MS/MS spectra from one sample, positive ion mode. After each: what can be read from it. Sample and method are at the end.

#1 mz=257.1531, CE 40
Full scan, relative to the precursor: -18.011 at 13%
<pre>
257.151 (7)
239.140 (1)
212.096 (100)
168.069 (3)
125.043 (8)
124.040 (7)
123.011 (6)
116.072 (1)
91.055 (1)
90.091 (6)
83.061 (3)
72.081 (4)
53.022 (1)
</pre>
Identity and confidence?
Precursor loses C2H7N to 212.096. Fragments with one fitting formula: 90.091 C4H12NO+. Formula: undetermined. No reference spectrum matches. Eluted at 7.9 min.

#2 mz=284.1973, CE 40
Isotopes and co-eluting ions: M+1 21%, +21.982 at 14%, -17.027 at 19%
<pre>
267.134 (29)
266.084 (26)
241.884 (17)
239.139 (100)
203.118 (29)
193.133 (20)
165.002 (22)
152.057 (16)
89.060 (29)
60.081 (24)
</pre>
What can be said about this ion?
Ion C14H26N3O3+, likely [M+H]+ of C14H25N3O3; structure open. Eluted at 7.9 min.
Fragment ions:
m/z 60.081 C3H10N+
m/z 203.118 C12H15N2O+
m/z 239.139 C12H19N2O3+

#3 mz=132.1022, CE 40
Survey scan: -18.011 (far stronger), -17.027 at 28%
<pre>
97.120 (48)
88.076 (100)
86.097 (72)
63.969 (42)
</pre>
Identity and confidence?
Ion C6H14NO2+, likely [M+H]+ of C6H13NO2; structure open. Eluted at 7.9 min.
Fragment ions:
m/z 86.097 C5H12N+
m/z 88.076 C4H10NO+
Ranked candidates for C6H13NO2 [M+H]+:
Isoleucine, CCC(C)C(N)C(=O)O: 26%
Leucine, CC(C)CC(N)C(=O)O: 3%
other: 71%

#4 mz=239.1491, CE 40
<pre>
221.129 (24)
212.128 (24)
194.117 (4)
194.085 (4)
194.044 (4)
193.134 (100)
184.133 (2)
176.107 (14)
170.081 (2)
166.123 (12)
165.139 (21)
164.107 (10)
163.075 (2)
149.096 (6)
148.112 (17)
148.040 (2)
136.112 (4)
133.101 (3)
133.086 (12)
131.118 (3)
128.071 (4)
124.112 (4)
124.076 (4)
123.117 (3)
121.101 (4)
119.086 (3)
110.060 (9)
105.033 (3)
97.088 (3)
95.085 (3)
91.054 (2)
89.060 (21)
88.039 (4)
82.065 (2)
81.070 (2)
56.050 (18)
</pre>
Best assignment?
Fragments with one fitting formula: 166.123 C10H16NO+, 165.139 C10H17N2+, 164.107 C10H14NO+, 133.086 C6H13O3+, 110.060 C6H8NO+, 89.060 C4H9O2+, 56.050 C3H6N+. Possible markers: 89.060 (polyethylene glycol unit). Formula: undetermined. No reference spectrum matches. The spectrum may be mixed. Eluted at 7.9 min.

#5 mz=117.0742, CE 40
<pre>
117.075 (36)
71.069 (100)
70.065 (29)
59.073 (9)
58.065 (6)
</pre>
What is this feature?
Ion formula C5H10NO2+; adduct and structure open. What was isolated is the M+1 isotope of that ion. Eluted at 7.9 min.

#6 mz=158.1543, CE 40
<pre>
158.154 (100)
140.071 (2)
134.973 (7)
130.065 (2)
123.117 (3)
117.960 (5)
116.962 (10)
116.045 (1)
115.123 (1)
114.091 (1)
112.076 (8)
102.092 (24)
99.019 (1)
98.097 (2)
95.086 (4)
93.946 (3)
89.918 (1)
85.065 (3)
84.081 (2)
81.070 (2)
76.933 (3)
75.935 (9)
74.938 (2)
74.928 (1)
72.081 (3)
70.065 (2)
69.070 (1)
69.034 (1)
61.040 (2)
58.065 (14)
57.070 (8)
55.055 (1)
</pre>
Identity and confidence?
Ion formula probably C9H20NO+. Eluted at 7.9 min.
Fragment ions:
m/z 57.070 C4H9+
m/z 58.065 C3H8N+
m/z 69.034 C4H5O+
m/z 69.070 C5H9+
m/z 70.065 C4H8N+
m/z 72.081 C4H10N+
m/z 81.070 C6H9+
m/z 84.081 C5H10N+
m/z 85.065 C5H9O+
m/z 95.086 C7H11+
m/z 98.097 C6H12N+
m/z 102.092 C5H12NO+
m/z 114.091 C6H12NO+
m/z 123.117 C9H15+
m/z 158.154 precursor

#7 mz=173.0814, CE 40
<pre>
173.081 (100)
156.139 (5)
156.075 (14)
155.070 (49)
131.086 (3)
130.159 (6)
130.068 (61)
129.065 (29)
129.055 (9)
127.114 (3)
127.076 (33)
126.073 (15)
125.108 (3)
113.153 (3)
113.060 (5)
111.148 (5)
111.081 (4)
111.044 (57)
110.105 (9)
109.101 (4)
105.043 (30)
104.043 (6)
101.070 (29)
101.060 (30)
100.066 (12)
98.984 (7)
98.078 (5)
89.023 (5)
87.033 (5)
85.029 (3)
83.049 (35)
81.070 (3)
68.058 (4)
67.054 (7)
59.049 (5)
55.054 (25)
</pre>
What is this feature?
Precursor loses H2O to 155.070, CH2O2 to 127.076. Fragments with one fitting formula: 155.070 C8H11O3+, 129.055 C6H9O3+, 127.076 C7H11O2+, 113.060 C6H9O2+, 111.081 C7H11O+, 111.044 C6H7O2+, 101.060 C5H9O2+, 89.023 C3H5O3+, 83.049 C5H7O+, 81.070 C6H9+, 67.054 C5H7+, 59.049 C3H7O+, 55.054 C4H7+. Formula: undetermined. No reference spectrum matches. The spectrum may be mixed. Eluted at 7.9 min.

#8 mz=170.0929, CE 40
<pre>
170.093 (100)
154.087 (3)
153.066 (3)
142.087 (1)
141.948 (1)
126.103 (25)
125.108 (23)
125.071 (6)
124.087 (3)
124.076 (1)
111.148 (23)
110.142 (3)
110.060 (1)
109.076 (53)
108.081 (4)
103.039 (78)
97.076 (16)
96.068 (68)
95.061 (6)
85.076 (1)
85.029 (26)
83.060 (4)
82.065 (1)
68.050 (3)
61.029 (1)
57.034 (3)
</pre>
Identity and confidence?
Tentatively 3-methylhistidine, Cn1cncc1CC(N)C(=O)O (C7H11N3O2, [M+H]+). Class: Carboxylic acids and derivatives. Eluted at 7.9 min.
Fragment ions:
m/z 83.060 C4H7N2+
m/z 85.029 C4H5O2+
m/z 95.061 C5H7N2+
m/z 97.076 C5H9N2+
m/z 109.076 C6H9N2+
m/z 125.071 C6H9N2O+
m/z 126.103 C6H12N3+
m/z 153.066 C7H9N2O2+
m/z 170.093 precursor
Ranked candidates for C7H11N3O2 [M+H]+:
3-methylhistidine, Cn1cncc1CC(N)C(=O)O: 51%
other: 49%

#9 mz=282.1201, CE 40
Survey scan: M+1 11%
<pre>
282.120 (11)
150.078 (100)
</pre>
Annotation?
Ion formula C11H16N5O4+; adduct and structure open. A better scan would help confirm this. Eluted at 7.9 min.
Fragment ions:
m/z 150.078 C6H8N5+
m/z 282.120 precursor

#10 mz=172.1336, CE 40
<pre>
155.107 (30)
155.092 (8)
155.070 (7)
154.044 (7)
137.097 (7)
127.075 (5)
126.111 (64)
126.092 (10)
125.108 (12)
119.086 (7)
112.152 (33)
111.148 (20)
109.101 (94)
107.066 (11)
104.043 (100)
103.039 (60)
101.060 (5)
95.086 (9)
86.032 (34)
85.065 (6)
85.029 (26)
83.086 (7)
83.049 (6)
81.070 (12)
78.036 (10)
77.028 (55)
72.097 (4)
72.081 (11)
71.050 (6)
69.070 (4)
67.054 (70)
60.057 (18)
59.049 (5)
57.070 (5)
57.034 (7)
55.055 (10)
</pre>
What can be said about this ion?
Ion formula probably C9H18NO2+. The spectrum may be mixed. Eluted at 8.0 min.

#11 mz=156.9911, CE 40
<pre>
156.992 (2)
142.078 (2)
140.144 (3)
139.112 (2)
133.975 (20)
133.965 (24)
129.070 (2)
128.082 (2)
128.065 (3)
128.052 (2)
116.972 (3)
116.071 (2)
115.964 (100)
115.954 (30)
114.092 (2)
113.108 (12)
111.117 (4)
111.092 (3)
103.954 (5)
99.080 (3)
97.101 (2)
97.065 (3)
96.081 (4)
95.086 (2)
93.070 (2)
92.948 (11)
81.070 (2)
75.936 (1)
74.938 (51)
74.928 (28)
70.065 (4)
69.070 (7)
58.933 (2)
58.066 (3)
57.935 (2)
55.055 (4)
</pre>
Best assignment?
Reads as inorganic or metal-containing ion. The spectrum may be mixed. Eluted at 8.0 min.

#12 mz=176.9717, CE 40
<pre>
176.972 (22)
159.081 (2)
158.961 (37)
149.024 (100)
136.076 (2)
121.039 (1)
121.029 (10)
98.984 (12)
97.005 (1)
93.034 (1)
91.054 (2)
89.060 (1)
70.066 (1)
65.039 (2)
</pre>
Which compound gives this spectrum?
Ion formula probably CH7O6P2+. The call may need more than this one scan. Some main peaks are unassigned, so the spectrum may be mixed. The spectrum may be mixed. Eluted at 8.0 min.

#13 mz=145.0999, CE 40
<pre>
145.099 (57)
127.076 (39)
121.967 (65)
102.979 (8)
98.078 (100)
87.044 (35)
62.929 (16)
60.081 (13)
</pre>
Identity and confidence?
Formula: undetermined. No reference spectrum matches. The spectrum may be mixed. Eluted at 8.0 min.

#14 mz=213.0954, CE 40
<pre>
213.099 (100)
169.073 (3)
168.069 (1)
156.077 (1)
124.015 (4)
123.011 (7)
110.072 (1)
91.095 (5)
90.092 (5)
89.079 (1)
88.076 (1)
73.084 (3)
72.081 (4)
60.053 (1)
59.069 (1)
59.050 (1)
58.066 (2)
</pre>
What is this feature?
Fragments with one fitting formula: 90.092 C4H12NO+, 88.076 C4H10NO+, 59.050 C3H7O+, 58.066 C3H8N+. Formula: undetermined. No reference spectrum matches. The spectrum may be mixed. Eluted at 8.0 min.

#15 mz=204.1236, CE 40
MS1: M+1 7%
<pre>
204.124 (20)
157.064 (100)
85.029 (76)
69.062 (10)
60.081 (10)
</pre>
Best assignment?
Ion formula C9H18NO4+; adduct and structure open. Eluted at 8.0 min.

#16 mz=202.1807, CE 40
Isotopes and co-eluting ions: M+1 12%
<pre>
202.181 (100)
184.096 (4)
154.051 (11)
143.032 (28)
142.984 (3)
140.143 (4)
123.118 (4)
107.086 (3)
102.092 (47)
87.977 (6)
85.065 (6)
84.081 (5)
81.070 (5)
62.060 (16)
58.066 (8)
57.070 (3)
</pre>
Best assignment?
[M+H]+ of C11H23NO2, probably 4-Hydroxy-1-(2-hydroxyethyl)-2,2,6,6-tetramethylpiperidine, CC1(C)CC(O)CC(C)(C)N1CCO. Eluted at 8.0 min.
Fragment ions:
m/z 57.070 C4H9+
m/z 58.066 C3H8N+
m/z 62.060 C2H8NO+
m/z 81.070 C6H9+
m/z 84.081 C5H10N+ tetrahydropyridinium (piperidine type)
m/z 85.065 C5H9O+
m/z 102.092 C5H12NO+
m/z 107.086 C8H11+
m/z 123.118 C9H15+
m/z 140.143 C9H18N+
m/z 202.181 precursor
Ranked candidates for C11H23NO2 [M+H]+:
4-Hydroxy-1-(2-hydroxyethyl)-2,2,6,6-tetramethylpiperidine, CC1(C)CC(O)CC(C)(C)N1CCO: 77%
other: 23%

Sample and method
Mass spectrometer: Thermo Q Exactive HF-X Orbitrap
Method: positive ion data-dependent MS/MS
Run type: pooled QC
Sample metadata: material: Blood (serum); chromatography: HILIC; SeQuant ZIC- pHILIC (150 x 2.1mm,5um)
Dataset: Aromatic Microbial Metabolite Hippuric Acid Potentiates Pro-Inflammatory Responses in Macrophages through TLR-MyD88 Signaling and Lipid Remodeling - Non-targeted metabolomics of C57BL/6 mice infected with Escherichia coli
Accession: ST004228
